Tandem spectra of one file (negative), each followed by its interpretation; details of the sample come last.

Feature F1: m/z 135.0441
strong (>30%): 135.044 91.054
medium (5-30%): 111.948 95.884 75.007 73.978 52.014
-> Ion formula probably C8H7O2-. May be an in-source fragment. It comes off at 260 s. Energy setting: 30.

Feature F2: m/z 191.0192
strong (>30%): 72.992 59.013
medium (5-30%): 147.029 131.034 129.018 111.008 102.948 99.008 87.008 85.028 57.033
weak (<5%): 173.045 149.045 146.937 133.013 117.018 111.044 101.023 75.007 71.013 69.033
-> Ion formula probably C6H7O7-. The spectrum may be mixed. It comes off at 472 s. Energy setting: 30.
Annotated peaks: 147.029 = C5H7O5- (CO2 lost); 133.013 = C4H5O5- (C2H2O2 lost); 129.018 = C5H5O4- (CH2O3 lost); 111.008 = C5H3O3- (CH4O4 lost); 99.008 = C4H3O3- (C2H4O4 lost); 87.008 = C3H3O3-; 85.028 = C4H5O2-; 72.992 = C2HO3-; 71.013 = C3H3O2-; 59.013 = C2H3O2-; 57.033 = C3H5O-

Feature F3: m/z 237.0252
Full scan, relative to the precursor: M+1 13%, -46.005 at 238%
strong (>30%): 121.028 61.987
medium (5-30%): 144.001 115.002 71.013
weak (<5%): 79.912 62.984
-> Composition C7H9O9-; not identified further. Another ion of the same compound would help confirm this. It comes off at 323 s. Energy setting: 30.

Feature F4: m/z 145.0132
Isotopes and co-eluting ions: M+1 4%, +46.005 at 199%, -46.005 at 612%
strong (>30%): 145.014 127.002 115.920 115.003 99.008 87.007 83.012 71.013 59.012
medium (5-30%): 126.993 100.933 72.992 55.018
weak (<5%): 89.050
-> Ion formula probably C5H5O5-. It comes off at 252 s. Energy setting: 30.
Annotated peaks: 145.014 = C5H5O5- precursor; 127.002 = C5H3O4- (H2O lost); 115.003 = C4H3O4- (CH2O lost); 99.008 = C4H3O3- (CH2O2 lost); 87.007 = C3H3O3- (C2H2O2 lost); 83.012 = C4H3O2- (CH2O3 lost); 72.992 = C2HO3- (C3H4O2 lost); 71.013 = C3H3O2- (C2H2O3 lost); 59.012 = C2H3O2- (C3H2O3 lost); 55.018 = C3H3O- (C2H2O4 lost)

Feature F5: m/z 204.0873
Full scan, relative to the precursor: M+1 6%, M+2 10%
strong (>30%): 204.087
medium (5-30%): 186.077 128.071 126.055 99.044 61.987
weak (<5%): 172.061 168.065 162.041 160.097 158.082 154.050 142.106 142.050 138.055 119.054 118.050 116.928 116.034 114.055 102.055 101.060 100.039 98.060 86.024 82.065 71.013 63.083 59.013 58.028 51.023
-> Composition C8H14NO5-; not identified further. Likely class: Carboxylic acids and derivatives. It comes off at 489 s. Energy setting: 30.
Annotated peaks: 204.087 = C8H14NO5- precursor; 172.061 = C7H10NO4- (CH4O lost); 168.065 = C8H10NO3- (2 H2O lost); 160.097 = C7H14NO3- (CO2 lost); 158.082 = C7H12NO3- (CH2O2 lost); 154.050 = C7H8NO3- (CH6O2 lost); 142.050 = C6H8NO3- (C2H6O2 lost); 138.055 = C7H8NO2- (CH6O3 lost); 128.071 = C6H10NO2- (C2H4O3 lost); 126.055 = C6H8NO2- (C2H6O3 lost); 118.050 = C4H8NO3- (C4H6O2 lost); 116.034 = C4H6NO3- (C4H8O2 lost); 114.055 = C5H8NO2- (C3H6O3 lost); 102.055 = C4H8NO2-; 101.060 = C5H9O2-; 100.039 = C4H6NO2-; 99.044 = C5H7O2-; 98.060 = C5H8NO-; 86.024 = C3H4NO2-; 82.065 = C5H8N-; 71.013 = C3H3O2-; 59.013 = C2H3O2-; 58.028 = C2H4NO-; 51.023 = C4H3-

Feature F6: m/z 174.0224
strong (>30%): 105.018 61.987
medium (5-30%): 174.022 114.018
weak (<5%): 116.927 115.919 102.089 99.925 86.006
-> Unknown. It comes off at 463 s. Energy setting: 30.

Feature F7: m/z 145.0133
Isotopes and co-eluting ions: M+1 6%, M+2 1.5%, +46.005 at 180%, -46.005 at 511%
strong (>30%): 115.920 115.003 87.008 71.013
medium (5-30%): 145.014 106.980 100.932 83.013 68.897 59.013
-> Ion formula probably C5H5O5-. It comes off at 321 s. Energy setting: 30.
Annotated peaks: 145.014 = C5H5O5- precursor; 115.003 = C4H3O4- (CH2O lost); 87.008 = C3H3O3- (C2H2O2 lost); 83.013 = C4H3O2- (CH2O3 lost); 71.013 = C3H3O2- (C2H2O3 lost); 59.013 = C2H3O2- (C3H2O3 lost)

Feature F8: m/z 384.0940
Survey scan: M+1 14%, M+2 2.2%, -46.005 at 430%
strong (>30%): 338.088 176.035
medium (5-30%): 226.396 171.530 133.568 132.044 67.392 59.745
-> Ion formula probably C16H18NO10-. It comes off at 375 s. Energy setting: 30.
Annotated peaks: 176.035 = C9H6NO3-; 132.044 = C8H6NO-

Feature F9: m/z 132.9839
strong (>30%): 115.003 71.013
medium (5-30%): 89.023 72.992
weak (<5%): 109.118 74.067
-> Unknown. The spectrum may be mixed. It comes off at 479 s. Energy setting: 30.

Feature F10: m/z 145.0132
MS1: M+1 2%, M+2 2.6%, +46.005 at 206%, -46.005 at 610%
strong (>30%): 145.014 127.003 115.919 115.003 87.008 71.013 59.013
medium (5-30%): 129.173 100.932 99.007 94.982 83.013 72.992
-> Ion formula probably C5H5O5-. It comes off at 273 s. Energy setting: 30.
Annotated peaks: 145.014 = C5H5O5- precursor; 127.003 = C5H3O4- (H2O lost); 115.003 = C4H3O4- (CH2O lost); 99.007 = C4H3O3- (CH2O2 lost); 87.008 = C3H3O3- (C2H2O2 lost); 83.013 = C4H3O2- (CH2O3 lost); 72.992 = C2HO3- (C3H4O2 lost); 71.013 = C3H3O2- (C2H2O3 lost); 59.013 = C2H3O2- (C3H2O3 lost)

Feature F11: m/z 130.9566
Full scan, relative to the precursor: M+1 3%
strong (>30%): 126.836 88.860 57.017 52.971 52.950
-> Likely inorganic or metal-containing ion. It comes off at 415 s. Energy setting: 30.

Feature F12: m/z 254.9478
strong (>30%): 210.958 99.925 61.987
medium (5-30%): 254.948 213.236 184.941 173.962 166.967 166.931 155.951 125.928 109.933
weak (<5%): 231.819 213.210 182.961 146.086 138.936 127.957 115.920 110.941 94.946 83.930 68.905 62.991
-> Likely inorganic or metal-containing ion. It comes off at 224 s. Energy setting: 30.

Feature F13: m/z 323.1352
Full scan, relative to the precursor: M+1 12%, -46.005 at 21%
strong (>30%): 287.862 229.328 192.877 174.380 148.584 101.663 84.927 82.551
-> Ion formula probably C13H23O9-. Much of the strong signal is not assigned to this ion. It comes off at 386 s. Energy setting: 30.

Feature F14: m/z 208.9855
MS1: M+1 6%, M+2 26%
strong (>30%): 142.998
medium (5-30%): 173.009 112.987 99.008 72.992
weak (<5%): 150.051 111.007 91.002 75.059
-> [M+Cl]- of C6H6O6; a weak lead is Dehydroascorbic acid, O=C1OC(C(O)CO)C(=O)C1=O or something close to it. It comes off at 433 s. Energy setting: 30.
Annotated peaks: 173.009 = C6H5O6- (HCl lost); 142.998 = C5H3O5- (CH3ClO lost); 112.987 = C4HO4- (C2H5ClO2 lost); 99.008 = C4H3O3-; 72.992 = C2HO3-
Ranked candidates for C6H6O6 [M+Cl]-: Dehydroascorbic acid, O=C1OC(C(O)CO)C(=O)C1=O (0.40); other (0.60)

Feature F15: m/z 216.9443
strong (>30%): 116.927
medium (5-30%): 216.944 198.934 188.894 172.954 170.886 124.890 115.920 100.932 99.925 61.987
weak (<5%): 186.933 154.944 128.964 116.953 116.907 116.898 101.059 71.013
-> Likely inorganic or metal-containing ion. It comes off at 237 s. Energy setting: 30.

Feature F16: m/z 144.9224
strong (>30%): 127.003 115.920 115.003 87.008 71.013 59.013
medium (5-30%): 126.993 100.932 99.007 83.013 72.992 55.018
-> No annotation. The spectrum may be mixed. It comes off at 265 s. Energy setting: 30.

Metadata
Sample origin: Arabidopsis thaliana
Instrument: Thermo Q Exactive HF hybrid Orbitrap
Sample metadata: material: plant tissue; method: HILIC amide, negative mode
Dataset: Arabidopsis Nit1 knockout metabolomics
